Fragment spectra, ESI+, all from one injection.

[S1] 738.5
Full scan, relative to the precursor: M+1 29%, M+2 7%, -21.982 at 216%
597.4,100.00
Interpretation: Best ion formula, uncertain: C41H73NO8P+. A better scan would help confirm this. It comes off at 48.8 min. Energy setting: 35.

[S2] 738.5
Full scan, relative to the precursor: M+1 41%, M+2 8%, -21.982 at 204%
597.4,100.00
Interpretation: Best ion formula, uncertain: C41H73NO8P+. A better scan would help confirm this. It comes off at 48.8 min. Energy setting: 35.

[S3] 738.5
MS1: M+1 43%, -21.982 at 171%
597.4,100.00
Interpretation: Best ion formula, uncertain: C41H73NO8P+. A better scan would help confirm this. It comes off at 48.9 min. Energy setting: 35.

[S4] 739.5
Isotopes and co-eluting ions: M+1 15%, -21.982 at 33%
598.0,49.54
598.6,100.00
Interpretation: Best ion formula, uncertain: C41H73NO8P+. The selected precursor is its M+1 isotope peak. It comes off at 49.6 min. Energy setting: 35.

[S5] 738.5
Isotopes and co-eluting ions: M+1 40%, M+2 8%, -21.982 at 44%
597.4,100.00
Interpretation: Best ion formula, uncertain: C41H73NO8P+. A better scan would help confirm this. It comes off at 49.6 min. Energy setting: 35.

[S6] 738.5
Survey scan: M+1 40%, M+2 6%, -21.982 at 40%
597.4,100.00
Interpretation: Best ion formula, uncertain: C41H73NO8P+. A better scan would help confirm this. It comes off at 49.7 min. Energy setting: 35.

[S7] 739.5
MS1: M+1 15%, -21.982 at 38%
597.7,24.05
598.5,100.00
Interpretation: Best ion formula, uncertain: C41H73NO8P+. The selected precursor is its M+1 isotope peak. It comes off at 49.7 min. Energy setting: 35.

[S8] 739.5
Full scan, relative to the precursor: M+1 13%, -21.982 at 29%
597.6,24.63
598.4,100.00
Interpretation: Best ion formula, uncertain: C41H73NO8P+. The selected precursor is its M+1 isotope peak. It comes off at 49.7 min. Energy setting: 35.

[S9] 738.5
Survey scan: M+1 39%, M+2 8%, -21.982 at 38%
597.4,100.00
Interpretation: Best ion formula, uncertain: C41H73NO8P+. A better scan would help confirm this. It comes off at 49.8 min. Energy setting: 35.

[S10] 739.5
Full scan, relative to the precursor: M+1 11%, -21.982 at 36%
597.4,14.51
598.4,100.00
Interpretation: Best ion formula, uncertain: C41H73NO8P+. The selected precursor is its M+1 isotope peak. It comes off at 49.8 min. Energy setting: 35.

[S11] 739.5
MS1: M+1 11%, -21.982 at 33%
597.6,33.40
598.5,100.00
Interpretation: Best ion formula, uncertain: C41H73NO8P+. The selected precursor is its M+1 isotope peak. It comes off at 49.8 min. Energy setting: 35.

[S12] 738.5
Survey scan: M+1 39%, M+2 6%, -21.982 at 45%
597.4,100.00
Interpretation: Best ion formula, uncertain: C41H73NO8P+. A better scan would help confirm this. It comes off at 49.9 min. Energy setting: 35.

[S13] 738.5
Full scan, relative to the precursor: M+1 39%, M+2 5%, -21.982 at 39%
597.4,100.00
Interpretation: Best ion formula, uncertain: C41H73NO8P+. A better scan would help confirm this. It comes off at 50.0 min. Energy setting: 35.

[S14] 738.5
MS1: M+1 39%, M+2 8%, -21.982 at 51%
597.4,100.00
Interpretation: Best ion formula, uncertain: C41H73NO8P+. A better scan would help confirm this. It comes off at 50.0 min. Energy setting: 35.

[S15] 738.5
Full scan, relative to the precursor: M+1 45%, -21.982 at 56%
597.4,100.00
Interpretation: Best ion formula, uncertain: C41H73NO8P+. A better scan would help confirm this. It comes off at 50.0 min. Energy setting: 35.

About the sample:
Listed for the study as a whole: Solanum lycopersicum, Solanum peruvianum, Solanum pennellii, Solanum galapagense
Acquired on: LTQ-FT (Thermo Fisher Scientific)
Sample metadata: organism: Solanum lycopersicum; cultivar: Micro-Tom; tissue: fruit
Dataset: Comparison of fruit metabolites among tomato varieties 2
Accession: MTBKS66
